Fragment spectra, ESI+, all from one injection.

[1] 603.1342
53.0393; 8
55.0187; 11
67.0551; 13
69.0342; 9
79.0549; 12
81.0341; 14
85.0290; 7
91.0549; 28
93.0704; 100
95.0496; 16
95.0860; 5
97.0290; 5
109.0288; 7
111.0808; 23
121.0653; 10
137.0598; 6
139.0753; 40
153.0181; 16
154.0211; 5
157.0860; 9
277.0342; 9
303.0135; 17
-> Best ion formula, uncertain: C28H27O15+. Estimated probability 0.57. Energy setting: 27.5.
Assigned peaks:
  m/z 53.0393 C4H5+
  m/z 55.0187 C3H3O+
  m/z 67.0551 C5H7+
  m/z 69.0342 C4H5O+
  m/z 79.0549 C6H7+
  m/z 81.0341 C5H5O+
  m/z 85.0290 C4H5O2+
  m/z 91.0549 C7H7+
  m/z 93.0704 C7H9+
  m/z 95.0496 C6H7O+
  m/z 95.0860 C7H11+
  m/z 97.0290 C5H5O2+
  m/z 109.0288 C6H5O2+
  m/z 111.0808 C7H11O+
  m/z 121.0653 C8H9O+
  m/z 137.0598 C8H9O2+
  m/z 139.0753 C8H11O2+
  m/z 153.0181 C7H5O4+
  m/z 157.0860 C8H13O3+
  m/z 277.0342 C13H9O7+

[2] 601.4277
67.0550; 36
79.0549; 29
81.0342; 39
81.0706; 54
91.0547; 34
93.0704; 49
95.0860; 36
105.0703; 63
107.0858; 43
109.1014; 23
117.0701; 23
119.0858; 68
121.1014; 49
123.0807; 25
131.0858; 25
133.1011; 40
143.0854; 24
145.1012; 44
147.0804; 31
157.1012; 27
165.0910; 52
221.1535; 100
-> Low-mass fragments fit 157.1012 C12H13+, 145.1012 C11H13+, 143.0854 C11H11+, 133.1011 C10H13+, 131.0858 C10H11+, 123.0807 C8H11O+, 121.1014 C9H13+, 119.0858 C9H11+, 117.0701 C9H9+, 109.1014 C8H13+, 107.0858 C8H11+, 105.0703 C8H9+, 95.0860 C7H11+, 93.0704 C7H9+, 91.0547 C7H7+. Possible markers: 91.0547 (benzyl or tropylium). No confident formula. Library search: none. Energy setting: 27.5.

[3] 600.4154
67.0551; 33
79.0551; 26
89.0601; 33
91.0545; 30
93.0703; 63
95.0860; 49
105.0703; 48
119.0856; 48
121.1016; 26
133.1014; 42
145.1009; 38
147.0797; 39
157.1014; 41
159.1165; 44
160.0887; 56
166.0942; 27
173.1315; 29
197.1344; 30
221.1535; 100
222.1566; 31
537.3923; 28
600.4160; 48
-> Low-mass fragments fit 159.1165 C12H15+, 157.1014 C12H13+, 145.1009 C11H13+, 133.1014 C10H13+, 121.1016 C9H13+, 119.0856 C9H11+, 105.0703 C8H9+, 95.0860 C7H11+, 93.0703 C7H9+, 91.0545 C7H7+, 89.0601 C4H9O2+. Possible markers: 91.0545 (benzyl or tropylium), 89.0601 (polyethylene glycol unit). No confident formula. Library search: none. Energy setting: 27.5.

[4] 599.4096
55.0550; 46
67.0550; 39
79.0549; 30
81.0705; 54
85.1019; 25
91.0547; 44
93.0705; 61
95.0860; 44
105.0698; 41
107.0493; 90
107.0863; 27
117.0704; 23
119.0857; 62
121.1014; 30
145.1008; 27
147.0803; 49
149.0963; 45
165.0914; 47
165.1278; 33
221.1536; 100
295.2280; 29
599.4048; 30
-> Best ion formula, uncertain: C40H55O4+. Estimated probability 0.59. Energy setting: 27.5.
Assigned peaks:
  m/z 55.0550 C4H7+
  m/z 67.0550 C5H7+
  m/z 79.0549 C6H7+
  m/z 81.0705 C6H9+
  m/z 85.1019 C6H13+
  m/z 91.0547 C7H7+
  m/z 93.0705 C7H9+
  m/z 95.0860 C7H11+
  m/z 105.0698 C8H9+
  m/z 107.0493 C7H7O+
  m/z 107.0863 C8H11+
  m/z 117.0704 C9H9+
  m/z 119.0857 C9H11+
  m/z 121.1014 C9H13+
  m/z 145.1008 C11H13+
  m/z 147.0803 C10H11O+
  m/z 149.0963 C10H13O+
  m/z 165.0914 C10H13O2+
  m/z 165.1278 C11H17O+
  m/z 221.1536 C14H21O2+
  m/z 295.2280 C18H31O3+
  m/z 599.4048 C40H55O4+ precursor

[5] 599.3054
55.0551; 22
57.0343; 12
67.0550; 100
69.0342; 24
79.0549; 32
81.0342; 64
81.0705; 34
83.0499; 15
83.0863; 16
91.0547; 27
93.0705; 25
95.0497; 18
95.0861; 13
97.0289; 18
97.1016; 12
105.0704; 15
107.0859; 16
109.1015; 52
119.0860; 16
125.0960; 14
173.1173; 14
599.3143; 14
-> Low-mass fragments fit 173.1173 C9H17O3+, 125.0960 C8H13O+, 119.0860 C9H11+, 109.1015 C8H13+, 107.0859 C8H11+, 105.0704 C8H9+, 97.1016 C7H13+, 97.0289 C5H5O2+, 95.0861 C7H11+, 95.0497 C6H7O+, 93.0705 C7H9+, 91.0547 C7H7+. Possible markers: 91.0547 (benzyl or tropylium). No confident formula. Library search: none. Energy setting: 27.5.

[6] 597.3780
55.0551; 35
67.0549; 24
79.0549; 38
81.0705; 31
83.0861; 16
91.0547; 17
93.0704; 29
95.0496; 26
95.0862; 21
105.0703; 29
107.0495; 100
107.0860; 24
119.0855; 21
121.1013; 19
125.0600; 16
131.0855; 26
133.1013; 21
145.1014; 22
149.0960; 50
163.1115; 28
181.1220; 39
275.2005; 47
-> Candidate ion formulas, none certain: C36H53O7+ (score 0.63, explains 76%). Top candidate: [M+H]+ of C36H52O7. Under C36H53O7+: main product ions: 275.2005 C18H27O2+, 181.1220 C11H17O2+, 163.1115 C11H15O+, 149.0960 C10H13O+, 145.1014 C11H13+, 133.1013 C10H13+, 131.0855 C10H11+, 125.0600 C7H9O2+, 121.1013 C9H13+, 119.0855 C9H11+, 107.0860 C8H11+, 107.0495 C7H7O+, 105.0703 C8H9+, 95.0862 C7H11+, 95.0496 C6H7O+, 93.0704 C7H9+, 91.0547 C7H7+, 83.0861 C6H11+, 81.0705 C6H9+, 79.0549 C6H7+, 67.0549 C5H7+, 55.0551 C4H7+. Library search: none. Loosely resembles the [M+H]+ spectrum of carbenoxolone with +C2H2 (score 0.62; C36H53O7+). Energy setting: 27.5.

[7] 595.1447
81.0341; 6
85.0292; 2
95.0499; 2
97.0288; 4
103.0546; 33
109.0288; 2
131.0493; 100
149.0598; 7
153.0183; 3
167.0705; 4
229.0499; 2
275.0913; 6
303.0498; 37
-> Tentatively O=C(C=Cc1ccccc1)OCC1OC(Oc2c(-c3ccc(O)c(O)c3)oc3cc(O)cc(O)c3c2=O)C(O)C(O)C1O or a related isomer (C30H26O13, [M+H]+). Likely class: Flavonoids. Estimated probability 0.67. Energy setting: 27.5.
Assigned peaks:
  m/z 81.0341 C5H5O+
  m/z 97.0288 C5H5O2+
  m/z 103.0546 C8H7+
  m/z 131.0493 C9H7O+
  m/z 149.0598 C9H9O2+
  m/z 275.0913 C15H15O5+
  m/z 303.0498 C15H11O7+
Possible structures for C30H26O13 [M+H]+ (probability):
  O=C(C=Cc1ccccc1)OCC1OC(Oc2c(-c3ccc(O)c(O)c3)oc3cc(O)cc(O)c3c2=O)C(O)C(O)C1O: 0.67
  other: 0.33

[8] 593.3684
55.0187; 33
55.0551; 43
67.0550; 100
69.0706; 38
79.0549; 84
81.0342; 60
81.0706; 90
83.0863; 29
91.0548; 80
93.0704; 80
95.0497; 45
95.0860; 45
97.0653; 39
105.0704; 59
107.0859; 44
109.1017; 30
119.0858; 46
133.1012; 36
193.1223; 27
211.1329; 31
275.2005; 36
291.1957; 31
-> Best ion formula, uncertain: C33H53O9+. Estimated probability 0.85. Energy setting: 27.5.
Assigned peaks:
  m/z 55.0187 C3H3O+
  m/z 55.0551 C4H7+
  m/z 67.0550 C5H7+
  m/z 69.0706 C5H9+
  m/z 79.0549 C6H7+
  m/z 81.0342 C5H5O+
  m/z 81.0706 C6H9+
  m/z 83.0863 C6H11+
  m/z 91.0548 C7H7+
  m/z 93.0704 C7H9+
  m/z 95.0497 C6H7O+
  m/z 95.0860 C7H11+
  m/z 97.0653 C6H9O+
  m/z 105.0704 C8H9+
  m/z 107.0859 C8H11+
  m/z 109.1017 C8H13+
  m/z 119.0858 C9H11+
  m/z 133.1012 C10H13+
  m/z 193.1223 C12H17O2+
  m/z 211.1329 C12H19O3+
  m/z 275.2005 C18H27O2+
  m/z 291.1957 C18H27O3+

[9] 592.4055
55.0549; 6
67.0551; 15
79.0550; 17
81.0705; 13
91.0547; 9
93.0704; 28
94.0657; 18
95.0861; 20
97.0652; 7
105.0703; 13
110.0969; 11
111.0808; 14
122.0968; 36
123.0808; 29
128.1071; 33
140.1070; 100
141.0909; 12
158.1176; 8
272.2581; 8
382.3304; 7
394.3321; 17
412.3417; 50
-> Likely the lipid HexCer 24:1;O4 (C30H57NO10, [M+H]+). Estimated probability 0.75. Energy setting: 27.5.
Assigned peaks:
  m/z 55.0549 C4H7+
  m/z 67.0551 C5H7+
  m/z 79.0550 C6H7+
  m/z 81.0705 C6H9+
  m/z 91.0547 C7H7+
  m/z 93.0704 C7H9+
  m/z 94.0657 C6H8N+
  m/z 95.0861 C7H11+
  m/z 97.0652 C6H9O+
  m/z 105.0703 C8H9+
  m/z 110.0969 C7H12N+
  m/z 111.0808 C7H11O+
  m/z 122.0968 C8H12N+
  m/z 123.0808 C8H11O+
  m/z 128.1071 C7H14NO+
  m/z 140.1070 C8H14NO+
  m/z 141.0909 C8H13O2+
  m/z 158.1176 C8H16NO2+
  m/z 272.2581 C16H34NO2+
  m/z 394.3321 C24H44NO3+
  m/z 412.3417 C24H46NO4+

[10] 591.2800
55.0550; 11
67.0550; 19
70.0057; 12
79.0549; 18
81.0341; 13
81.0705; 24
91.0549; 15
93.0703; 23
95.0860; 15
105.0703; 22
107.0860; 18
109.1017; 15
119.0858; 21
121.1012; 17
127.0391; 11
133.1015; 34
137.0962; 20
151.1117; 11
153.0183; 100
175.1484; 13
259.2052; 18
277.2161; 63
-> Best ion formula, uncertain: C31H43O11+. Estimated probability 0.84. Energy setting: 27.5.
Assigned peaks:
  m/z 55.0550 C4H7+
  m/z 67.0550 C5H7+
  m/z 79.0549 C6H7+
  m/z 81.0341 C5H5O+
  m/z 81.0705 C6H9+
  m/z 91.0549 C7H7+
  m/z 93.0703 C7H9+
  m/z 95.0860 C7H11+
  m/z 105.0703 C8H9+
  m/z 107.0860 C8H11+
  m/z 109.1017 C8H13+
  m/z 119.0858 C9H11+
  m/z 121.1012 C9H13+
  m/z 127.0391 C6H7O3+
  m/z 133.1015 C10H13+
  m/z 137.0962 C9H13O+
  m/z 151.1117 C10H15O+
  m/z 153.0183 C7H5O4+
  m/z 175.1484 C13H19+
  m/z 259.2052 C18H27O+
  m/z 277.2161 C18H29O2+

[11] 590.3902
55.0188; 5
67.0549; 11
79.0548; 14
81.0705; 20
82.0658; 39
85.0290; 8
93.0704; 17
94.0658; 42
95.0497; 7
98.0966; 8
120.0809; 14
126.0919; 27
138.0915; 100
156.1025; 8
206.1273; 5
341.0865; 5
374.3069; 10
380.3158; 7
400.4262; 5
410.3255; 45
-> Low-mass fragments fit 156.1025 C8H14NO2+, 138.0915 C8H12NO+, 126.0919 C7H12NO+, 120.0809 C8H10N+, 98.0966 C6H12N+, 95.0497 C6H7O+, 93.0704 C7H9+, 81.0705 C6H9+. No confident formula. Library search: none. Energy setting: 27.5.

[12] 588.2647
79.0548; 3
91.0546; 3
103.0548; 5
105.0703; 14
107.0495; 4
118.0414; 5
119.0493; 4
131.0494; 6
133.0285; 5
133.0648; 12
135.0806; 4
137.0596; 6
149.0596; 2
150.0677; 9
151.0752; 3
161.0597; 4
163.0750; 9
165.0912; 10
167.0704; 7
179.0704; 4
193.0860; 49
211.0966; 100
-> Tentatively COc1cc(C(O)C(CO)Oc2c(OC)cc(CCCO)cc2OC)ccc1OC1OC(CO)C(O)C(O)C1O or a related isomer (C27H38O13, [M+NH4]+). Estimated probability 0.52. Energy setting: 27.5.
Assigned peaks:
  m/z 103.0548 C8H7+
  m/z 105.0703 C8H9+
  m/z 131.0494 C9H7O+
  m/z 133.0285 C8H5O2+
  m/z 133.0648 C9H9O+
  m/z 137.0596 C8H9O2+
  m/z 161.0597 C10H9O2+
  m/z 163.0750 C10H11O2+
  m/z 165.0912 C10H13O2+
  m/z 167.0704 C9H11O3+
  m/z 193.0860 C11H13O3+
  m/z 211.0966 C11H15O4+

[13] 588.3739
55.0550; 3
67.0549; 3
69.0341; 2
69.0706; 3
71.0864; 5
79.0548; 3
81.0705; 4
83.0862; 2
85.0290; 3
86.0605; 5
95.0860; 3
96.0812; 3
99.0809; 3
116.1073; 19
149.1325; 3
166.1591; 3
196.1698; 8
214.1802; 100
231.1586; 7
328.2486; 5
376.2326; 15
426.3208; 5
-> Candidate ion formulas, none certain: C30H54NO10+ (score 0.66, explains 82%). Under C30H54NO10+: fragment formulas: 426.3208 C24H44NO5+, 376.2326 C18H34NO7+, 328.2486 C18H34NO4+, 231.1586 C12H23O4+, 214.1802 C12H24NO2+, 196.1698 C12H22NO+, 116.1073 C6H14NO+, 86.0605 C4H8NO+, 81.0705 C6H9+, 71.0864 C5H11+. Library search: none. Energy setting: 27.5.

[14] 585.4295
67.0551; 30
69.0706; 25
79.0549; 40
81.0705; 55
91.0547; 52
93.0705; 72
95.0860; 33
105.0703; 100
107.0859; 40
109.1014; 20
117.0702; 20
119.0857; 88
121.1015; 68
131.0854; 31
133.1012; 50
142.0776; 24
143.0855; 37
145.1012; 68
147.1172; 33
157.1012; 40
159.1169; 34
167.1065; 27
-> Tentatively Antheraxanthin, CC(C=CC=C(C)C=CC1=C(C)CC(O)CC1(C)C)=CC=CC=C(C)C=CC=C(C)C=CC12OC1(C)CC(O)CC2(C)C (C40H56O3, [M+H]+). Likely class: Prenol lipids. Estimated probability 0.51. Energy setting: 27.5.
Assigned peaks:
  m/z 67.0551 C5H7+
  m/z 69.0706 C5H9+
  m/z 79.0549 C6H7+
  m/z 81.0705 C6H9+
  m/z 91.0547 C7H7+
  m/z 93.0705 C7H9+
  m/z 95.0860 C7H11+
  m/z 105.0703 C8H9+
  m/z 107.0859 C8H11+
  m/z 109.1014 C8H13+
  m/z 117.0702 C9H9+
  m/z 119.0857 C9H11+
  m/z 121.1015 C9H13+
  m/z 131.0854 C10H11+
  m/z 133.1012 C10H13+
  m/z 142.0776 C11H10+•
  m/z 143.0855 C11H11+
  m/z 145.1012 C11H13+
  m/z 147.1172 C11H15+
  m/z 157.1012 C12H13+
  m/z 159.1169 C12H15+
  m/z 167.1065 C10H15O2+
Possible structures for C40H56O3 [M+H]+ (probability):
  Antheraxanthin, CC(C=CC=C(C)C=CC1=C(C)CC(O)CC1(C)C)=CC=CC=C(C)C=CC=C(C)C=CC12OC1(C)CC(O)CC2(C)C: 0.51
  Flavoxanthin, CC(C=CC=C(C)C=CC1C(C)=CC(O)CC1(C)C)=CC=CC=C(C)C=CC=C(C)C1C=C2C(C)(C)CC(O)CC2(C)O1: 0.14
  CC(C=CC=C(C)C=CC1C(C)=CC(O)CC1(C)C)=CC=CC=C(C)C=CC=C(C)C=CC1(O)C(C)=CC(O)CC1(C)C: 0.07
  other: 0.28

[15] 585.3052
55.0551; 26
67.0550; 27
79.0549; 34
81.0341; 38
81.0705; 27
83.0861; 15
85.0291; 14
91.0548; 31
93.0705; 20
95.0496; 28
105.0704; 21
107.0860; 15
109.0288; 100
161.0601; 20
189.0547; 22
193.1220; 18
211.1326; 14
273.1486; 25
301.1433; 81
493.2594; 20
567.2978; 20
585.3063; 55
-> Best ion formula, uncertain: C33H45O9+. Estimated probability 0.78. Energy setting: 27.5.
Assigned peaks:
  m/z 55.0551 C4H7+
  m/z 67.0550 C5H7+
  m/z 79.0549 C6H7+
  m/z 81.0341 C5H5O+
  m/z 81.0705 C6H9+
  m/z 83.0861 C6H11+
  m/z 85.0291 C4H5O2+
  m/z 91.0548 C7H7+
  m/z 93.0705 C7H9+
  m/z 95.0496 C6H7O+
  m/z 105.0704 C8H9+
  m/z 107.0860 C8H11+
  m/z 109.0288 C6H5O2+
  m/z 161.0601 C10H9O2+
  m/z 189.0547 C11H9O3+
  m/z 193.1220 C12H17O2+
  m/z 211.1326 C12H19O3+
  m/z 273.1486 C17H21O3+
  m/z 301.1433 C18H21O4+
  m/z 493.2594 C30H37O6+ (C3H8O3 lost)
  m/z 585.3063 C33H45O9+ precursor

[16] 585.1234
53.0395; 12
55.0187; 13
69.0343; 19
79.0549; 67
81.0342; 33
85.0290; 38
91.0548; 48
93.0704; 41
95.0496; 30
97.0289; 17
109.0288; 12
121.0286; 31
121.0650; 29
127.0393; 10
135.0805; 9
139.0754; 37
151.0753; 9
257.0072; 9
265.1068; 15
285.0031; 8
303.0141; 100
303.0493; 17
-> Best ion formula, uncertain: C28H25O14+. Estimated probability 0.83. Energy setting: 27.5.
Assigned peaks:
  m/z 53.0395 C4H5+
  m/z 55.0187 C3H3O+
  m/z 69.0343 C4H5O+
  m/z 79.0549 C6H7+
  m/z 81.0342 C5H5O+
  m/z 85.0290 C4H5O2+
  m/z 91.0548 C7H7+
  m/z 93.0704 C7H9+
  m/z 95.0496 C6H7O+
  m/z 97.0289 C5H5O2+
  m/z 109.0288 C6H5O2+
  m/z 121.0286 C7H5O2+
  m/z 121.0650 C8H9O+
  m/z 127.0393 C6H7O3+
  m/z 135.0805 C9H11O+
  m/z 139.0754 C8H11O2+
  m/z 151.0753 C9H11O2+
  m/z 265.1068 C14H17O5+
  m/z 303.0493 C15H11O7+

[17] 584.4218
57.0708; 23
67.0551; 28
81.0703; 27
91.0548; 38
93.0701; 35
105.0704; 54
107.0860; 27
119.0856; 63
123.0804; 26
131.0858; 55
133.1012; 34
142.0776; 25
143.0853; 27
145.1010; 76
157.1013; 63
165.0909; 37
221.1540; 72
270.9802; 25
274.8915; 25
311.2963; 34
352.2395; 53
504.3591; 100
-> Low-mass fragments fit 157.1013 C12H13+, 145.1010 C11H13+, 143.0853 C11H11+, 133.1012 C10H13+, 131.0858 C10H11+, 123.0804 C8H11O+, 119.0856 C9H11+, 107.0860 C8H11+, 105.0704 C8H9+, 93.0701 C7H9+, 91.0548 C7H7+, 81.0703 C6H9+. Possible markers: 91.0548 (benzyl or tropylium). No confident formula. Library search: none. Energy setting: 27.5.

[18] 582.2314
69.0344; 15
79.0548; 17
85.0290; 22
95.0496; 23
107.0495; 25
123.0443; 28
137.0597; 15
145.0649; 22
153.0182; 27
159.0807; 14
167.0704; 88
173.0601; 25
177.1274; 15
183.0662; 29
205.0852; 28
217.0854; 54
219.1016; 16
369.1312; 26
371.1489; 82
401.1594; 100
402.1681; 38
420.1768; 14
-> Mass differences fit C6H12O6 to 402.1681. Low-mass fragments fit 123.0443 C7H7O2+, 107.0495 C7H7O+, 95.0496 C6H7O+, 85.0290 C4H5O2+, 79.0548 C6H7+. No confident formula. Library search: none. Energy setting: 27.5.

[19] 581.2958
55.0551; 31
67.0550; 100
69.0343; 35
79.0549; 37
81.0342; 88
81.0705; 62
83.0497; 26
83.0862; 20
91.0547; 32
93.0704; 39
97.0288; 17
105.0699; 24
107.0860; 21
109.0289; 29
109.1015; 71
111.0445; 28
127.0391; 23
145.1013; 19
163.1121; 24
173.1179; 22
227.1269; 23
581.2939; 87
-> Low-mass fragments fit 173.1179 C9H17O3+, 163.1121 C11H15O+, 145.1013 C11H13+, 127.0391 C6H7O3+, 111.0445 C6H7O2+, 109.1015 C8H13+, 109.0289 C6H5O2+, 107.0860 C8H11+, 105.0699 C8H9+, 97.0288 C5H5O2+, 93.0704 C7H9+, 91.0547 C7H7+, 83.0497 C5H7O+. Possible markers: 91.0547 (benzyl or tropylium). No confident formula. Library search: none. Energy setting: 27.5.

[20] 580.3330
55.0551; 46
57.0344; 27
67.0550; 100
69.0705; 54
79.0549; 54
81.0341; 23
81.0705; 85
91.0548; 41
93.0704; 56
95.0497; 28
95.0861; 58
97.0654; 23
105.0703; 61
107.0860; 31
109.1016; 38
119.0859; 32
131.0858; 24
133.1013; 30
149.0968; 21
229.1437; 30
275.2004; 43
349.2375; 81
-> Low-mass fragments fit 133.1013 C10H13+, 131.0858 C10H11+, 119.0859 C9H11+, 109.1016 C8H13+, 107.0860 C8H11+, 105.0703 C8H9+, 97.0654 C6H9O+, 95.0861 C7H11+, 95.0497 C6H7O+, 93.0704 C7H9+, 91.0548 C7H7+. Possible markers: 91.0548 (benzyl or tropylium). No confident formula. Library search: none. Energy setting: 27.5.

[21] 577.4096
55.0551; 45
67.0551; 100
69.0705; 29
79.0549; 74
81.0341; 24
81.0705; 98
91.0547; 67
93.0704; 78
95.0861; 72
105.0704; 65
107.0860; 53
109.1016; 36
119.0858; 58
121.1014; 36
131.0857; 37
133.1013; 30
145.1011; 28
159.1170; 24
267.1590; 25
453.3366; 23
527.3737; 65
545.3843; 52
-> Likely formula C34H56O7 ([M+H]+, ion C34H57O7+). Estimated probability 0.76. Energy setting: 27.5.
Assigned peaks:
  m/z 55.0551 C4H7+
  m/z 67.0551 C5H7+
  m/z 69.0705 C5H9+
  m/z 79.0549 C6H7+
  m/z 81.0341 C5H5O+
  m/z 81.0705 C6H9+
  m/z 91.0547 C7H7+
  m/z 93.0704 C7H9+
  m/z 95.0861 C7H11+
  m/z 105.0704 C8H9+
  m/z 107.0860 C8H11+
  m/z 109.1016 C8H13+
  m/z 119.0858 C9H11+
  m/z 121.1014 C9H13+
  m/z 131.0857 C10H11+
  m/z 133.1013 C10H13+
  m/z 145.1011 C11H13+
  m/z 159.1170 C12H15+
  m/z 267.1590 C15H23O4+
  m/z 527.3737 C33H51O5+ (CH6O2 lost)
  m/z 545.3843 C33H53O6+ (CH4O lost)

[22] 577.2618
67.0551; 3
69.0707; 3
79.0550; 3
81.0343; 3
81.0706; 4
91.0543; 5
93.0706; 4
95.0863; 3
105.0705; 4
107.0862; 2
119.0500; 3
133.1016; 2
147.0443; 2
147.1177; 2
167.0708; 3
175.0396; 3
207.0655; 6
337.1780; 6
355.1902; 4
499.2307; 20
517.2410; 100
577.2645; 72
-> Likely formula C28H42O11 ([M+Na]+, ion C28H42NaO11+). Estimated probability 0.82. Energy setting: 27.5.
Assigned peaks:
  m/z 91.0543 C7H7+
  m/z 207.0655 C11H11O4+
  m/z 337.1780 C20H26NaO3+
  m/z 355.1902 C22H27O4+
  m/z 499.2307 C26H36NaO8+ (C2H6O3 lost)
  m/z 517.2410 C26H38NaO9+ (C2H4O2 lost)
  m/z 577.2645 C28H42NaO11+ precursor

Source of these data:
Study organism: Triadica sebifera
Instrument: Q Exactive
Title: Reference metabolome of Triadica sebifera, several tissues, redundant spectra removed
